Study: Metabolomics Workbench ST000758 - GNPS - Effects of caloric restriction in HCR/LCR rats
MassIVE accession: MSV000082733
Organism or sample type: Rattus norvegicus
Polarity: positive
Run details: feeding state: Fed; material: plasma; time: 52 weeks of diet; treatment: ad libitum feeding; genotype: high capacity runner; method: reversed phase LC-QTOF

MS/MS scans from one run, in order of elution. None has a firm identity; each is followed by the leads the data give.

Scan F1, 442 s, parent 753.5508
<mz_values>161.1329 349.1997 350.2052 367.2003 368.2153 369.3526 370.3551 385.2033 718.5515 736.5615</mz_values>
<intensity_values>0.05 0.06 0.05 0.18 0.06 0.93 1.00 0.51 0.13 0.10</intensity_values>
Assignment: Fragments with one fitting formula: 161.1329 C12H17+. Formula candidates: C42H78N2O7P+, score 0.18. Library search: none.

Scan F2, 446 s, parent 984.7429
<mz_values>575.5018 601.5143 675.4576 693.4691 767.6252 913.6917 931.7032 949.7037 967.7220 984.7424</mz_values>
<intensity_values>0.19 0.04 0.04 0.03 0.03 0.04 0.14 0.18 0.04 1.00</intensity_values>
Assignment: Mass differences fit NH3 to 967.7220. Formula: undetermined. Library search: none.

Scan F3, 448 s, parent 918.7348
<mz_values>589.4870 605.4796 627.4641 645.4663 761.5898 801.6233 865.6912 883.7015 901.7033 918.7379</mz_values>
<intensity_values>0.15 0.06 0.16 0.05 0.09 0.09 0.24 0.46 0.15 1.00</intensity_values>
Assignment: Best ion formula, uncertain: C55H100NO9+.
Peak assignments: m/z 918.7379 C55H100NO9+ precursor | m/z 883.7015 C55H95O8+ | m/z 865.6912 C55H93O7+ | m/z 801.6233 C49H85O8+ | m/z 761.5898 C46H81O8+ | m/z 605.4796 C37H65O6+ | m/z 589.4870 C37H65O5+

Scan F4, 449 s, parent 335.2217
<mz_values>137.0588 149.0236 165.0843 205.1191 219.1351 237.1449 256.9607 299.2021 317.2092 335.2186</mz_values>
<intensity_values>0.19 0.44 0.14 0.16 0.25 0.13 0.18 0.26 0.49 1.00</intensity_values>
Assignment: Mass differences fit 2 H2O to 299.2021. Formula: undetermined. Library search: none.

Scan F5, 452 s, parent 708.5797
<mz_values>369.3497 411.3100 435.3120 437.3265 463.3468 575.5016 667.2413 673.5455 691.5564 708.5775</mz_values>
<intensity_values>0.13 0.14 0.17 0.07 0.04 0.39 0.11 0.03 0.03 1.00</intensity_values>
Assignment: Ion C42H78NO7+, likely [M+NH4]+ of C42H74O7; structure open. Estimated probability 0.91.
Peak assignments: m/z 708.5775 C42H78NO7+ precursor | m/z 575.5016 C37H67O4+ | m/z 437.3265 C26H45O5+ | m/z 435.3120 C26H43O5+ | m/z 411.3100 C24H43O5+

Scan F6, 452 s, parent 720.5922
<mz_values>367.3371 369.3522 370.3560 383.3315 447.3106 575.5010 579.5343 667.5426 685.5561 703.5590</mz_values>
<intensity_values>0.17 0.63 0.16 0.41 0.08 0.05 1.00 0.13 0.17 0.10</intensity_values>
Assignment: Tentatively CCCCCC(O)C=CC1C(=O)C=CC1CC=CCCCC(=O)OC1CCC2(C)C(=CCC3C2CCC2(C)C(C(C)CCCC(C)C)CCC32)C1 (C47H74O4, [M+NH4]+). Estimated probability 0.52.
Peak assignments: m/z 685.5561 C47H73O3+ | m/z 667.5426 C47H71O2+ | m/z 579.5343 C37H71O4+ | m/z 383.3315 C27H43O+ | m/z 369.3522 C27H45+ | m/z 367.3371 C27H43+
Structure candidates for C47H74O4 [M+NH4]+, most likely first: CCCCCC(O)C=CC1C(=O)C=CC1CC=CCCCC(=O)OC1CCC2(C)C(=CCC3C2CCC2(C)C(C(C)CCCC(C)C)CCC32)C1 (52%) | something else (48%)

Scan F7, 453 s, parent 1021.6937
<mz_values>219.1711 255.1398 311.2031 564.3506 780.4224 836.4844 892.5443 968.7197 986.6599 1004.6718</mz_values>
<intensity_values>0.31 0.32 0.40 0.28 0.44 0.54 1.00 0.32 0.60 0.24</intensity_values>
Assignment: Mass differences fit NH3 to 1004.6718, H2O + NH3 to 986.6599. Formula: undetermined. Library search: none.

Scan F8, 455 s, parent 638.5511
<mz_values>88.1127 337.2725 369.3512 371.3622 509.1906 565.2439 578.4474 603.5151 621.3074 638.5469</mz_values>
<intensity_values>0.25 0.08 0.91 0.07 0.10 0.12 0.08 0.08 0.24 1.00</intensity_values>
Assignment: Fragments with one fitting formula: 88.1127 C5H14N+. Formula candidates: C42H72NO3+, score 0.47. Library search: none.

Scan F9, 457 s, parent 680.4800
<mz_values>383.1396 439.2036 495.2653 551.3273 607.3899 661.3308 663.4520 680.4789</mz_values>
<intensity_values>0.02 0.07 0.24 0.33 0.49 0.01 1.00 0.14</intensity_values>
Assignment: Likely Tris(2,4-di-tert-butylphenyl)phosphate, CC(C)(C)c1ccc(OP(=O)(Oc2ccc(C(C)(C)C)cc2C(C)(C)C)Oc2ccc(C(C)(C)C)cc2C(C)(C)C)c(C(C)(C)C)c1 or a close isomer (C42H63O4P, [M+NH4]+). Estimated probability 0.78.
Peak assignments: m/z 680.4789 C42H67NO4P+ precursor | m/z 663.4520 C42H64O4P+ | m/z 607.3899 C38H56O4P+ | m/z 551.3273 C34H48O4P+ | m/z 495.2653 C30H40O4P+ | m/z 439.2036 C26H32O4P+
Structure candidates for C42H63O4P [M+NH4]+, most likely first: Tris(2,4-di-tert-butylphenyl)phosphate, CC(C)(C)c1ccc(OP(=O)(Oc2ccc(C(C)(C)C)cc2C(C)(C)C)Oc2ccc(C(C)(C)C)cc2C(C)(C)C)c(C(C)(C)C)c1 (36%) | tris(3,5-ditert-butylphenyl) phosphate, CC(C)(C)c1cc(OP(=O)(Oc2cc(C(C)(C)C)cc(C(C)(C)C)c2)Oc2cc(C(C)(C)C)cc(C(C)(C)C)c2)cc(C(C)(C)C)c1 (4%) | something else (60%)

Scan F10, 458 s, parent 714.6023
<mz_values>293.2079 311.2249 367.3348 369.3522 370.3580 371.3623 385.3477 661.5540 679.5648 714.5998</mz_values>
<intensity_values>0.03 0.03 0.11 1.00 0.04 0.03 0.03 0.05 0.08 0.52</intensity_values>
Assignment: Tentatively the lipid CE 18:2;O3 (C45H76O5, [M+NH4]+). Estimated probability 0.54.
Peak assignments: m/z 714.5998 C45H80NO5+ precursor | m/z 679.5648 C45H75O4+ | m/z 661.5540 C45H73O3+ | m/z 369.3522 C27H45+ | m/z 367.3348 C27H43+

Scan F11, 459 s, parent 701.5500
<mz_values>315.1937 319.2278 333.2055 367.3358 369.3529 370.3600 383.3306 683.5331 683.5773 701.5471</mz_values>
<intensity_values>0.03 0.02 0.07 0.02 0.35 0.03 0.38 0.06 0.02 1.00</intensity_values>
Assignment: Best ion formula, uncertain: C47H73O4+. This scan alone may not settle the call. Estimated probability 0.83.
Peak assignments: m/z 701.5471 C47H73O4+ precursor | m/z 383.3306 C27H43O+ | m/z 369.3529 C27H45+ | m/z 367.3358 C27H43+ | m/z 333.2055 C20H29O4+ | m/z 319.2278 C20H31O3+

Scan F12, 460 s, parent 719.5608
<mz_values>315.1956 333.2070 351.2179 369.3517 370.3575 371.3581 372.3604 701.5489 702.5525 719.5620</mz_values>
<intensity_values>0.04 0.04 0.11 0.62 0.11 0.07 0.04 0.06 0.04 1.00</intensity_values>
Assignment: Tentatively the lipid CE 20:5;O3 (C47H74O5, [M+H]+). Estimated probability 0.54.
Peak assignments: m/z 719.5620 C47H75O5+ precursor | m/z 701.5489 C47H73O4+ | m/z 369.3517 C27H45+ | m/z 351.2179 C20H31O5+ | m/z 333.2070 C20H29O4+ | m/z 315.1956 C20H27O3+

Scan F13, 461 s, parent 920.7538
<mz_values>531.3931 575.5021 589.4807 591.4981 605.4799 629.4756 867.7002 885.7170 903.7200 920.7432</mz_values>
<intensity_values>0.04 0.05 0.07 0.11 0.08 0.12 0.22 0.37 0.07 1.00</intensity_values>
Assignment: Best ion formula, uncertain: C55H102NO9+.
Peak assignments: m/z 885.7170 C55H97O8+ | m/z 605.4799 C37H65O6+ | m/z 591.4981 C37H67O5+ | m/z 589.4807 C37H65O5+ | m/z 575.5021 C37H67O4+ | m/z 531.3931 C32H53NO5+•

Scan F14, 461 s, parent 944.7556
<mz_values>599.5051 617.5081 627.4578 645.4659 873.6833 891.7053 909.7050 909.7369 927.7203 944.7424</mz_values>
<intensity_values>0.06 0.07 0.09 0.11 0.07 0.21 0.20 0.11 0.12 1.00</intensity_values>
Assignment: Best ion formula, uncertain: C57H102NO9+. This scan alone may not settle the call.

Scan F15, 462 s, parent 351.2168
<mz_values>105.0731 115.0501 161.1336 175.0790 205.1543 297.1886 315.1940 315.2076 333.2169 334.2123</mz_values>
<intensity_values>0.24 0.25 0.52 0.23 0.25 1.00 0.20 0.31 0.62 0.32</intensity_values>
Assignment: Ion formula C20H31O5+; adduct and structure open. Possibly formed in the source.

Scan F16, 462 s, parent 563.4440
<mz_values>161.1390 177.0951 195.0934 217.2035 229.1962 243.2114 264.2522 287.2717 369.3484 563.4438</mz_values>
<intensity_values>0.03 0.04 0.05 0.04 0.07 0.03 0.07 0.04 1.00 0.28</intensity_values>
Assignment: Ion formula C38H59O3+; adduct and structure open. Another ion of the same compound would help confirm this.

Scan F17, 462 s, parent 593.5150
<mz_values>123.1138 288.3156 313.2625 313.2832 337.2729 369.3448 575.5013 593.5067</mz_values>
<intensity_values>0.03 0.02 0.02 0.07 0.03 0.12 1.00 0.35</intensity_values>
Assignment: Best ion formula, uncertain: C37H69O5+.
Peak assignments: m/z 575.5013 C37H67O4+

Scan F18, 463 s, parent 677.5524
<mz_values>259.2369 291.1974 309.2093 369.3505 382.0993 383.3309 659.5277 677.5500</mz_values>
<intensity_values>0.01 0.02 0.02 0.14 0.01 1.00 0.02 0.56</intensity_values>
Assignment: Best ion formula, uncertain: C45H73O4+. Estimated probability 0.66.
Peak assignments: m/z 677.5500 C45H73O4+ precursor | m/z 383.3309 C27H43O+ | m/z 369.3505 C27H45+

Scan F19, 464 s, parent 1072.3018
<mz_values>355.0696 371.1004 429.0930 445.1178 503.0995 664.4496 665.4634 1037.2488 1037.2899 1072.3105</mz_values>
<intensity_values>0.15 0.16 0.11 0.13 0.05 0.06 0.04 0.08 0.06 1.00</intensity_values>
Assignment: Reads as siloxane background ion. This scan alone may not settle the call. Estimated probability 0.93.

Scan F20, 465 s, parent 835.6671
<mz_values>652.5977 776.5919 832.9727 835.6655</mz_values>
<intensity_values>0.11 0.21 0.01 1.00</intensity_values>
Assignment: Likely the lipid SM 42:2;O2 (C47H93N2O6P, [M+Na]+). Estimated probability 0.82.
Peak assignments: m/z 835.6655 C47H93N2NaO6P+ precursor | m/z 776.5919 C44H84NNaO6P+

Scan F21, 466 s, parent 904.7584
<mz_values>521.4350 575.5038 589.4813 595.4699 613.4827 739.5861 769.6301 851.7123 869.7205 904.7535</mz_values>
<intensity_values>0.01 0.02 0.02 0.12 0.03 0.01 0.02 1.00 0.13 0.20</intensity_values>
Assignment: Best ion formula, uncertain: C55H102NO8+.
Peak assignments: m/z 904.7535 C55H102NO8+ precursor | m/z 869.7205 C55H97O7+ | m/z 851.7123 C55H95O6+

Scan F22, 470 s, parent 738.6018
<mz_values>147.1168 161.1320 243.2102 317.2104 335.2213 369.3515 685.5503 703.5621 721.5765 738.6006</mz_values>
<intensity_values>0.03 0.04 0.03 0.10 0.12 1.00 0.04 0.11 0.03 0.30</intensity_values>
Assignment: Tentatively CCCCCC(O)C=CC1C(O)CC(=O)C1CC=CCCCC(=O)OC1CCC2(C)C(=CCC3C2CCC2(C)C(C(C)CCCC(C)C)CCC32)C1 or a related isomer (C47H76O5, [M+NH4]+). Likely class: Steroids and steroid derivatives. Estimated probability 0.51.
Peak assignments: m/z 738.6006 C47H80NO5+ precursor | m/z 369.3515 C27H45+ | m/z 335.2213 C20H31O4+ | m/z 317.2104 C20H29O3+
Structure candidates for C47H76O5 [M+NH4]+, most likely first: CCCCCC(O)C=CC1C(O)CC(=O)C1CC=CCCCC(=O)OC1CCC2(C)C(=CCC3C2CCC2(C)C(C(C)CCCC(C)C)CCC32)C1 (30%) | something else (70%)

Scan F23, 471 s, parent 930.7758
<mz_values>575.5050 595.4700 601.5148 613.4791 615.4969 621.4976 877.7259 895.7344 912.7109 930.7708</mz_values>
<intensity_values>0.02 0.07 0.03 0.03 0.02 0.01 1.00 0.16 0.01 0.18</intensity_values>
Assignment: Best ion formula, uncertain: C57H104NO8+.
Peak assignments: m/z 930.7708 C57H104NO8+ precursor | m/z 877.7259 C57H97O6+

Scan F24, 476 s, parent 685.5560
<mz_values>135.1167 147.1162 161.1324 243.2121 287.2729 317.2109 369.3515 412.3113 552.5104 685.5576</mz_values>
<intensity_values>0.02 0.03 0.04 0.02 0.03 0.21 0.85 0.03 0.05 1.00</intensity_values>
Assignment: Best ion formula, uncertain: C47H73O3+. Estimated probability 0.57.
Peak assignments: m/z 685.5576 C47H73O3+ precursor | m/z 369.3515 C27H45+ | m/z 317.2109 C20H29O3+ | m/z 161.1324 C12H17+
Structure candidates, most likely first: CCCCCC(O)C=CC1C(=O)C=CC1CC=CCCCC(=O)OC1CCC2(C)C(=CCC3C2CCC2(C)C(C(C)CCCC(C)C)CCC32)C1 as [M+H-H2O]+ (12%) | CCCCCC=CC=C1C(=O)C=CC1CC=CCCCC(=O)OC1CCC2(C)C(=CCC3C2CCC2(C)C(C(C)CCCC(C)C)CCC32)C1 as [M+H]+ (in silico) (5%) | CCCCCC(O)C=CC1C(O)CC(=O)C1CC=CCCCC(=O)OC1CCC2(C)C(=CCC3C2CCC2(C)C(C(C)CCCC(C)C)CCC32)C1 as [M+H-2H2O]+ (5%) | something else (78%)

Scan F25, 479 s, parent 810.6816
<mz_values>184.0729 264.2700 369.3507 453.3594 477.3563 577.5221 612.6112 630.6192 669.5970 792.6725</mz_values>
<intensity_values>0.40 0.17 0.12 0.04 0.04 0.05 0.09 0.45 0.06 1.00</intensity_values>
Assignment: Mass differences fit H2O to 792.6725, C6H12O6 to 630.6192. Formula: undetermined. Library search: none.

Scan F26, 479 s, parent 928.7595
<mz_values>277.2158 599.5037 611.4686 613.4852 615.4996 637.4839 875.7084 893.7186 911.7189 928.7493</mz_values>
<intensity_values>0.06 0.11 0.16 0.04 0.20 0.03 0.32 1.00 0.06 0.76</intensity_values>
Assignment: Best ion formula, uncertain: C57H102NO8+.

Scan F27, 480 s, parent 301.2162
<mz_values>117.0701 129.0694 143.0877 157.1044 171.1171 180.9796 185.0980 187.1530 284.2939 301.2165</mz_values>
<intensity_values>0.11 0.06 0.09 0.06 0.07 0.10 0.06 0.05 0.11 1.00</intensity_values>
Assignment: Ion formula C20H29O2+; adduct and structure open.

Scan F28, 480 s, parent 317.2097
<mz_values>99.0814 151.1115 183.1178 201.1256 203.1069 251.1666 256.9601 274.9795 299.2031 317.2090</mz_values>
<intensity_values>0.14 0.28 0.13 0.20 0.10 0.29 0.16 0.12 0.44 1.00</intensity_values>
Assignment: Fragments with one fitting formula: 99.0814 C6H11O+. Formula: undetermined. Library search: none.

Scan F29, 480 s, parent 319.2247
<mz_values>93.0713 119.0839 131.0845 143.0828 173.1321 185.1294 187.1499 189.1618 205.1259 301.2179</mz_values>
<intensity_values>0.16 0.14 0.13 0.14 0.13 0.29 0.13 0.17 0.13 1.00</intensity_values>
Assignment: Formula candidates: C20H31O3+, score 0.54. Assuming C20H31O3+: main product ions: 301.2179 C20H29O2+, 173.1321 C13H17+. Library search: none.

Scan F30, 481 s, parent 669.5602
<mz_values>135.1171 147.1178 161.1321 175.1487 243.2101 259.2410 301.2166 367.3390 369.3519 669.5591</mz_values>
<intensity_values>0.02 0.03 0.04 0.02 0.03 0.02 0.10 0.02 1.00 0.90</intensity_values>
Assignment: Tentatively CC(C=CC1=C(C)CCCC1(C)C)=CC=CC(C)=CC(=O)OC1CCC2(C)C(=CCC3C2CCC2(C)C(C(C)CCCC(C)C)CCC32)C1 or a related isomer (C47H72O2, [M+H]+). Estimated probability 0.51.
Peak assignments: m/z 669.5591 C47H73O2+ precursor | m/z 369.3519 C27H45+ | m/z 301.2166 C20H29O2+ | m/z 161.1321 C12H17+
Structure candidates for C47H72O2 [M+H]+, most likely first: CC(C=CC1=C(C)CCCC1(C)C)=CC=CC(C)=CC(=O)OC1CCC2(C)C(=CCC3C2CCC2(C)C(C(C)CCCC(C)C)CCC32)C1 (21%) | CC(C=CC1=C(C)CCCC1(C)C)=CC=CC(C)=CC(=O)OC1CCC2(C)C(=CCC3C4CC(C(C)CCCC(C)C)CC4(C)CCC32)C1 (11%) | something else (68%)

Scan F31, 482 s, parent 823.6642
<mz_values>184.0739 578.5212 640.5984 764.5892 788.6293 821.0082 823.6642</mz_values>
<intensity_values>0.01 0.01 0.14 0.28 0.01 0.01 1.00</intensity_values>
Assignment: Ion formula C46H93N2NaO6P+; adduct and structure open. This scan alone may not settle the call.

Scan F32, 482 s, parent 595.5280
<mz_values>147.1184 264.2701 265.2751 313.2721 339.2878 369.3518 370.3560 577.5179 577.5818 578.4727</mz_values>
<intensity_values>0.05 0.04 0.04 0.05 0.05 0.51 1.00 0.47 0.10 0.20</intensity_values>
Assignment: Best ion formula, uncertain: C37H71O5+. Some main peaks are unassigned, so the spectrum may be mixed.

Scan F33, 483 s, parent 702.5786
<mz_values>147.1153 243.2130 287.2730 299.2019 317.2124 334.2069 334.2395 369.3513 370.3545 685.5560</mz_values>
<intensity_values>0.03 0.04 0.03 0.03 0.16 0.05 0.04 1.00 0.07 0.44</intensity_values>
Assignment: Tentatively the lipid CE 20:6;O (C47H72O3, [M+NH4]+). Estimated probability 0.59.
Peak assignments: m/z 685.5560 C47H73O3+ | m/z 369.3513 C27H45+ | m/z 334.2395 C20H32NO3+ | m/z 317.2124 C20H29O3+

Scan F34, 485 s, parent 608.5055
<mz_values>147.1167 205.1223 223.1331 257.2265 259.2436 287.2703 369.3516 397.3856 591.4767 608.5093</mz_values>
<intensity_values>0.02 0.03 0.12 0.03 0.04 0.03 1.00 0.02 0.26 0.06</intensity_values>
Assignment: Tentatively Cc1ccc(OCCCCCC(=O)OC2CCC3(C)C(=CCC4C3CCC3(C)C(C(C)CCCC(C)C)CCC43)C2)cc1 or a related isomer (C40H62O3, [M+NH4]+). Estimated probability 0.51.
Peak assignments: m/z 608.5093 C40H66NO3+ precursor | m/z 591.4767 C40H63O3+ | m/z 369.3516 C27H45+ | m/z 259.2436 C19H31+ | m/z 223.1331 C13H19O3+
Structure candidates for C40H62O3 [M+NH4]+, most likely first: CCCCCCOc1ccc(C(=O)OC2CCC3(C)C(=CCC4C3CCC3(C)C(C(C)CCCC(C)C)CCC43)C2)cc1 (30%) | Cc1ccc(OCCCCCC(=O)OC2CCC3(C)C(=CCC4C3CCC3(C)C(C(C)CCCC(C)C)CCC43)C2)cc1 (20%) | CCCCCCCCC1CCC2C3CC=C4CC(OC(=O)Oc5ccc(CCCCCC)cc5)CCC4(C)C3CCC12C (7%) | CCCCCCOc1ccccc1C(=O)OC1CCC2(C)C(=CCC3C2CCC2(C)C(C(C)CCCC(C)C)CCC32)C1 (4%) | something else (39%)
